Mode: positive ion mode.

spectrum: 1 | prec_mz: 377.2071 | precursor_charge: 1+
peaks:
55.055:10% C4H7+
70.066:10% C4H8N+
72.082:8% C4H10N+
74.061:3%
83.050:3%
84.081:15% C5H10N+
86.097:19% C5H12N+
101.060:12% C5H9O2+
110.072:3%
116.071:5% C5H10NO2+
120.081:7% C8H10N+
126.092:3%
129.103:4% C6H13N2O+
130.087:3%
177.066:8% C9H9N2O2+
209.106:4%
231.113:3%
235.108:3%
259.110:6%
259.145:12% C15H19N2O2+
273.124:4%
277.119:100% C14H17N2O4+
277.151:3%
291.135:3%
377.210:61% precursor
//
Best ion formula, uncertain: C20H29N2O5+. Retention time: 2.5 min.

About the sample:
Organism: Homo sapiens
MS platform: Q Exactive
Time: visit T2
Clinical group: rheumatoid arthritis
Treatment: anti-inflammatory diet
Extract: methanol-water (1:1)
Material: feces
Method: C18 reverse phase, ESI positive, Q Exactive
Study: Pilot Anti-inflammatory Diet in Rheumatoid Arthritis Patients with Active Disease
